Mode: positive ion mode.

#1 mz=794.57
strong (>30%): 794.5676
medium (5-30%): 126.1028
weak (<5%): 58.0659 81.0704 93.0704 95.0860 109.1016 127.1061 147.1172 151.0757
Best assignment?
Fragments with one fitting formula: 151.0757 C9H11O2+, 147.1172 C11H15+, 126.1028 C6H12N3+, 109.1016 C8H13+, 95.0860 C7H11+, 93.0704 C7H9+, 81.0704 C6H9+. No confident formula. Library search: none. RT = 8.2 min

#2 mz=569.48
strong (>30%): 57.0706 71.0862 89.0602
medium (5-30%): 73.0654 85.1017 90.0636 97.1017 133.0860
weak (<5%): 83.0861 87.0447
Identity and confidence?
Tentatively CCCCCCCCCCCCOCCOCCOCCOCCOCCOCCOCCOCCCC or a related isomer (C30H62O8, [M+NH4]+). What was isolated is the M+1 isotope of that ion. RT = 8.2 min

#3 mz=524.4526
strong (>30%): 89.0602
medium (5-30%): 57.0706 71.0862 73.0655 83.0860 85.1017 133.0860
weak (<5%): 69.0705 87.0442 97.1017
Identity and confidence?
Fragments with one fitting formula: 133.0860 C6H13O3+, 89.0602 C4H9O2+, 85.1017 C6H13+, 83.0860 C6H11+, 73.0655 C4H9O+, 71.0862 C5H11+. Often a marker: 133.0860 (polyethylene glycol unit), 89.0602 (polyethylene glycol unit); isomers are possible. No confident formula. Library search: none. RT = 8.2 min

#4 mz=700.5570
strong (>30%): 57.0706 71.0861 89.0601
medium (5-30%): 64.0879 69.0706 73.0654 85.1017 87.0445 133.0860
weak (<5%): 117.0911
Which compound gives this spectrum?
Fragments with one fitting formula: 133.0860 C6H13O3+, 89.0601 C4H9O2+, 87.0445 C4H7O2+, 85.1017 C6H13+, 73.0654 C4H9O+, 71.0861 C5H11+, 69.0706 C5H9+. Often a marker: 133.0860 (polyethylene glycol unit), 89.0601 (polyethylene glycol unit); isomers are possible. No confident formula. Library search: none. RT = 8.2 min

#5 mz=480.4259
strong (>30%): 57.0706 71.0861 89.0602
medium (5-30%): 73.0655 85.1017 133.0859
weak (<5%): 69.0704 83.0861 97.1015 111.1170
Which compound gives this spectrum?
Fragments with one fitting formula: 133.0859 C6H13O3+, 89.0602 C4H9O2+, 85.1017 C6H13+, 73.0655 C4H9O+, 71.0861 C5H11+. Often a marker: 133.0859 (polyethylene glycol unit), 89.0602 (polyethylene glycol unit); isomers are possible. No confident formula. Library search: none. RT = 8.2 min

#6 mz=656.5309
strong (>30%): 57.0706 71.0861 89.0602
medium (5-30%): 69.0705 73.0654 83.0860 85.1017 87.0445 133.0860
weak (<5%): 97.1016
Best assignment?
Fragments with one fitting formula: 133.0860 C6H13O3+, 89.0602 C4H9O2+, 87.0445 C4H7O2+, 85.1017 C6H13+, 83.0860 C6H11+, 73.0654 C4H9O+, 71.0861 C5H11+, 69.0705 C5H9+. Often a marker: 133.0860 (polyethylene glycol unit), 89.0602 (polyethylene glycol unit); isomers are possible. No confident formula. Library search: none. RT = 8.2 min

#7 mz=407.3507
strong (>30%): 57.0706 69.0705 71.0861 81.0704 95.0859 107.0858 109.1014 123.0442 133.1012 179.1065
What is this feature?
Fragments with one fitting formula: 133.1012 C10H13+, 123.0442 C7H7O2+, 109.1014 C8H13+, 107.0858 C8H11+, 95.0859 C7H11+, 81.0704 C6H9+, 71.0861 C5H11+, 69.0705 C5H9+. No confident formula. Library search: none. RT = 8.2 min

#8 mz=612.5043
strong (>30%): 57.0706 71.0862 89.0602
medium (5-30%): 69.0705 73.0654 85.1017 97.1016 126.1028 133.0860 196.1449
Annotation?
Fragments with one fitting formula: 133.0860 C6H13O3+, 126.1028 C6H12N3+, 97.1016 C7H13+, 89.0602 C4H9O2+, 85.1017 C6H13+, 73.0654 C4H9O+, 71.0862 C5H11+, 69.0705 C5H9+. Often a marker: 133.0860 (polyethylene glycol unit), 89.0602 (polyethylene glycol unit); isomers are possible. No confident formula. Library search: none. RT = 8.2 min

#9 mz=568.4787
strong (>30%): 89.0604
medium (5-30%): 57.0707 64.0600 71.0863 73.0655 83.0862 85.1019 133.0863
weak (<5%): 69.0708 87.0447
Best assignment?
Fragments with one fitting formula: 133.0863 C6H13O3+, 89.0604 C4H9O2+, 85.1019 C6H13+, 83.0862 C6H11+, 73.0655 C4H9O+. Often a marker: 133.0863 (polyethylene glycol unit), 89.0604 (polyethylene glycol unit); isomers are possible. No confident formula. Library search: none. RT = 8.2 min

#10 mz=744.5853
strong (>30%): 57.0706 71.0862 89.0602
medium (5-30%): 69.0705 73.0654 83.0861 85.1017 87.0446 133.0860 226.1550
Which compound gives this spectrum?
Fragments with one fitting formula: 133.0860 C6H13O3+, 89.0602 C4H9O2+, 87.0446 C4H7O2+, 85.1017 C6H13+, 83.0861 C6H11+, 73.0654 C4H9O+, 71.0862 C5H11+, 69.0705 C5H9+. Often a marker: 133.0860 (polyethylene glycol unit), 89.0602 (polyethylene glycol unit); isomers are possible. No confident formula. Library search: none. RT = 8.2 min

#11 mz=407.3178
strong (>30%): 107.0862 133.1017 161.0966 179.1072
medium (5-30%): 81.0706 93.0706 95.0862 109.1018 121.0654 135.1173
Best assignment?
Fragments with one fitting formula: 135.1173 C10H15+, 133.1017 C10H13+, 121.0654 C8H9O+, 109.1018 C8H13+, 107.0862 C8H11+, 95.0862 C7H11+, 93.0706 C7H9+. No confident formula. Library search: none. RT = 8.2 min

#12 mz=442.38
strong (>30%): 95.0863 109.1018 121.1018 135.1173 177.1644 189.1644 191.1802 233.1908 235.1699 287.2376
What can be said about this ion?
Fragments with one fitting formula: 135.1173 C10H15+, 121.1018 C9H13+, 109.1018 C8H13+, 95.0863 C7H11+. No confident formula. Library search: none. RT = 8.2 min

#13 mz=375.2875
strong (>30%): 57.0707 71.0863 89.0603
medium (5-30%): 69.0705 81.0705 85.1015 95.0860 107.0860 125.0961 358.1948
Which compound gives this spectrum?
Fragments with one fitting formula: 125.0961 C8H13O+, 107.0860 C8H11+, 95.0860 C7H11+, 89.0603 C4H9O2+, 85.1015 C6H13+, 81.0705 C6H9+, 69.0705 C5H9+. Often a marker: 89.0603 (polyethylene glycol unit); isomers are possible. No confident formula. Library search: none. RT = 8.2 min

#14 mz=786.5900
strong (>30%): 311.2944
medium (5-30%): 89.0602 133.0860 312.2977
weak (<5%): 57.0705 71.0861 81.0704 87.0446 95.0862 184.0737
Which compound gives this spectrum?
Fragments with one fitting formula: 133.0860 C6H13O3+, 89.0602 C4H9O2+. Often a marker: 89.0602 (polyethylene glycol unit); isomers are possible. No confident formula. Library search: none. RT = 8.3 min

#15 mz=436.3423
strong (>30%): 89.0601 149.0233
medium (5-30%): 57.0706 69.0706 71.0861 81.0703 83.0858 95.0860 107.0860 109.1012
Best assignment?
Fragments with one fitting formula: 109.1012 C8H13+, 107.0860 C8H11+, 95.0860 C7H11+, 89.0601 C4H9O2+, 83.0858 C6H11+, 81.0703 C6H9+, 71.0861 C5H11+. Often a marker: 89.0601 (polyethylene glycol unit); isomers are possible. No confident formula. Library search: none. RT = 8.3 min

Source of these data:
Species: Euphorbiaceae
Mass spectrometer: Q-Exactive Plus
Preparation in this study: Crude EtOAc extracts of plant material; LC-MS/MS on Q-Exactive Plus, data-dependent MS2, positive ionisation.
Extract: ethyl acetate
Setting: New Caledonia
Method: Q-Exactive Plus, ddMS2, positive mode
Material: plant crude extract
Project: New Caledonian Euphorbiaceae part2
